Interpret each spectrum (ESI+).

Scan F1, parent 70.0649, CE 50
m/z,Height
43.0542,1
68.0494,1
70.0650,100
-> The ion is C4H8N+. May be an in-source fragment. Eluted at 167 s.
Peak formulas, by exact mass: 70.0650 C4H8N+ (precursor); 43.0542 C3H7+

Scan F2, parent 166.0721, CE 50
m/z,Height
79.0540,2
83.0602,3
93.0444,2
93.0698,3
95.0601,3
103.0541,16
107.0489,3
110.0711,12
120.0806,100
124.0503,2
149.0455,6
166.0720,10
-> Best ion formula, uncertain: C6H8N5O+. Much of the strong signal is not assigned to this ion. The spectrum may be mixed. Eluted at 167 s.

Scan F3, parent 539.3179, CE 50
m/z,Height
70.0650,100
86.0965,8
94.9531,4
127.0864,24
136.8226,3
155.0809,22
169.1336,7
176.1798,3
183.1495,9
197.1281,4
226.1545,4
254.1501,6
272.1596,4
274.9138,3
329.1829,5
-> Tentatively CCC(C)C(NC(=O)C1CCCN1C(=O)CN)C(=O)NCC(=O)N1CCCC1C(=O)NC(C(=O)O)C(C)C or a related isomer (C25H42N6O7, [M+H]+). Class: Polypeptides. Eluted at 169 s.
Peak formulas, by exact mass: 254.1501 C12H20N3O3+; 197.1281 C10H17N2O2+; 183.1495 C10H19N2O+; 169.1336 C9H17N2O+; 155.0809 C7H11N2O2+; 127.0864 C6H11N2O+; 86.0965 C5H12N+; 70.0650 C4H8N+
Possible structures for C25H42N6O7 [M+H]+ (probability): CCC(C)C(NC(=O)C1CCCN1C(=O)CN)C(=O)NCC(=O)N1CCCC1C(=O)NC(C(=O)O)C(C)C 17%; CC(C)CC(NC(=O)C1CCCN1C(=O)CN)C(=O)NCC(=O)N1CCCC1C(=O)NC(C(=O)O)C(C)C (in silico) 5%; other 78%

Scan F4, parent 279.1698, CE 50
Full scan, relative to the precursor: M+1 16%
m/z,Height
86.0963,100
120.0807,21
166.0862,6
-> Tentatively H-Leu-Phe-OH, CC(C)CC(N)C(=O)NC(Cc1ccccc1)C(=O)O or a related isomer (C15H22N2O3, [M+H]+). Class: Carboxylic acids and derivatives. Eluted at 169 s.
Peak formulas, by exact mass: 166.0862 C9H12NO2+; 120.0807 C8H10N+; 86.0963 C5H12N+
Possible structures for C15H22N2O3 [M+H]+ (probability): H-Leu-Phe-OH, CC(C)CC(N)C(=O)NC(Cc1ccccc1)C(=O)O 53%; H-Ile-Phe, CCC(C)C(N)C(=O)NC(Cc1ccccc1)C(=O)O 6%; other 41%

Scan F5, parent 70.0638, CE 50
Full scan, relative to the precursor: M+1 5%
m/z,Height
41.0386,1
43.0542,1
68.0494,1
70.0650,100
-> Best ion formula, uncertain: C4H8N+. Eluted at 170 s.
Peak formulas, by exact mass: 70.0650 C4H8N+ (precursor); 43.0542 C3H7+; 41.0386 C3H5+

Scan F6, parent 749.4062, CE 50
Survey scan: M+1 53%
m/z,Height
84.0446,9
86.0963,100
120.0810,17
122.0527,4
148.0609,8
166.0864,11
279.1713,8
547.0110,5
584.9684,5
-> Likely formula C36H56N6O11 ([M+H]+, ion C36H57N6O11+). Eluted at 170 s.
Peak formulas, by exact mass: 166.0864 C9H12NO2+; 120.0810 C8H10N+; 86.0963 C5H12N+; 84.0446 C4H6NO+

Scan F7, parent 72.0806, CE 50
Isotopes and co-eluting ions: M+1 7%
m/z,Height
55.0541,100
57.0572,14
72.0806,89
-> Best ion formula, uncertain: C4H10N+. May be an in-source fragment. Eluted at 170 s.
Peak formulas, by exact mass: 72.0806 C4H10N+ (precursor); 55.0541 C4H7+

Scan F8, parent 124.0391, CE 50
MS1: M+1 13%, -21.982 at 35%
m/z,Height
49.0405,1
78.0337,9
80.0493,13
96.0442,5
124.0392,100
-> [M+H]+ of C6H5NO2, probably nicotinic acid, O=C(O)c1cccnc1. Class: Pyridines and derivatives. Eluted at 171 s.
Peak formulas, by exact mass: 124.0392 C6H6NO2+ (precursor); 96.0442 C5H6NO+; 80.0493 C5H6N+; 78.0337 C5H4N+
Possible structures for C6H5NO2 [M+H]+ (probability): nicotinic acid, O=C(O)c1cccnc1 88%; other 12%

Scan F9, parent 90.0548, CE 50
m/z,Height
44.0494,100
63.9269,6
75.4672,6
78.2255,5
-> Likely formula C3H7NO2 ([M+H]+, ion C3H8NO2+). Class: Carboxylic acids and derivatives. A better scan would help confirm this. Eluted at 172 s.
Peak formulas, by exact mass: 44.0494 C2H6N+
Possible structures for C3H7NO2 [M+H]+ (probability): Alanine, CC(N)C(=O)O 46%; Sarcosine, CNCC(=O)O 12%; other 42%

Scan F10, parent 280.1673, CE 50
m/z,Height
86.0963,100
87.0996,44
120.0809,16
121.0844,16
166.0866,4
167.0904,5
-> By mass alone: 120.0809 C8H10N+, 86.0963 C5H12N+. Possible markers: 120.0809 (phenylalanine immonium), 86.0963 (leucine or isoleucine immonium). The spectrum may be mixed. Eluted at 172 s.

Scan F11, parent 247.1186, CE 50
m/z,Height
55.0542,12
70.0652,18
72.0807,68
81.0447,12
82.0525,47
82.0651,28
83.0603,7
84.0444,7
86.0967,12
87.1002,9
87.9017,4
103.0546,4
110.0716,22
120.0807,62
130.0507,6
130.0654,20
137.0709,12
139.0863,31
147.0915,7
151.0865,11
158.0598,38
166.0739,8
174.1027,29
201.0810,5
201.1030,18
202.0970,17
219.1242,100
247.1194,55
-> Best ion formula, uncertain: C12H15N4O2+. The spectrum may be mixed. Eluted at 173 s.
Peak formulas, by exact mass: 247.1194 C12H15N4O2+ (precursor); 219.1242 C11H15N4O+; 202.0970 C11H12N3O+; 174.1027 C10H12N3+; 158.0598 C10H8NO+; 151.0865 C8H11N2O+; 147.0915 C9H11N2+; 139.0863 C7H11N2O+; 137.0709 C7H9N2O+; 130.0654 C9H8N+; 120.0807 C8H10N+; 110.0716 C5H8N3+; 103.0546 C8H7+; 84.0444 C4H6NO+; 83.0603 C4H7N2+; 82.0651 C5H8N+; 81.0447 C4H5N2+; 72.0807 C4H10N+; 70.0652 C4H8N+; 55.0542 C4H7+
Possible structures for C12H14N4O2 [M+H]+ (probability): O=C1NC(Cc2cnc[nH]2)C(=O)N2C=CCCC12 (in silico) 8%; CC(C)C=c1[nH]c(=O)c(=Cc2c[nH]cn2)nc1O 3%; other 89%

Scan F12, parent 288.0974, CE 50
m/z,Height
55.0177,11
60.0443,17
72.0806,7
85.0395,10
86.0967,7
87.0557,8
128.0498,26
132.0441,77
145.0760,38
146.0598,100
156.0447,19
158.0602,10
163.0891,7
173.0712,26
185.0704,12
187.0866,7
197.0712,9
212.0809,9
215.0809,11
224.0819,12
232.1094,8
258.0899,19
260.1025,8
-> Likely formula C14H13N3O4 ([M+H]+, ion C14H14N3O4+). Eluted at 173 s.
Peak formulas, by exact mass: 260.1025 C13H14N3O3+; 224.0819 C13H10N3O+; 215.0809 C12H11N2O2+; 212.0809 C12H10N3O+; 197.0712 C12H9N2O+; 187.0866 C11H11N2O+; 185.0704 C11H9N2O+; 173.0712 C10H9N2O+; 158.0602 C10H8NO+; 156.0447 C10H6NO+; 146.0598 C9H8NO+; 145.0760 C9H9N2+; 132.0441 C8H6NO+; 128.0498 C9H6N+; 87.0557 C3H7N2O+; 85.0395 C3H5N2O+; 60.0443 C2H6NO+; 55.0177 C3H3O+

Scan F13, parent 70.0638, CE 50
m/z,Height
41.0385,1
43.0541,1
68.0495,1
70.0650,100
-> Best ion formula, uncertain: C4H8N+. Eluted at 174 s.
Peak formulas, by exact mass: 70.0650 C4H8N+ (precursor); 43.0541 C3H7+; 41.0385 C3H5+

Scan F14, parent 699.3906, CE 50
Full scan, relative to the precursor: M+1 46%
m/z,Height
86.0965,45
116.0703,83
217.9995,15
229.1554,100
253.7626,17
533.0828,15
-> By mass alone: 116.0703 C5H10NO2+, 86.0965 C5H12N+. Possible markers: 86.0965 (leucine or isoleucine immonium). Eluted at 175 s.

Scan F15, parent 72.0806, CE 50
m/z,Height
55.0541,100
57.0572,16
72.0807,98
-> The ion is C4H10N+. Eluted at 175 s.
Peak formulas, by exact mass: 72.0807 C4H10N+ (precursor); 55.0541 C4H7+

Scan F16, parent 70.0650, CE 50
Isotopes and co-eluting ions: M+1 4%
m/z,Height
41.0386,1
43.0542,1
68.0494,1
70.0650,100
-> The ion is C4H8N+. May be an in-source fragment. Eluted at 176 s.
Peak formulas, by exact mass: 70.0650 C4H8N+ (precursor); 43.0542 C3H7+; 41.0386 C3H5+

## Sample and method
Sample origin: Escherichia coli
Acquired on: Thermo Orbitrap Exploris 240
Time: 0 h
Material: culture supernatant
Dose: 4x MIC
Strain: clinical isolate
Data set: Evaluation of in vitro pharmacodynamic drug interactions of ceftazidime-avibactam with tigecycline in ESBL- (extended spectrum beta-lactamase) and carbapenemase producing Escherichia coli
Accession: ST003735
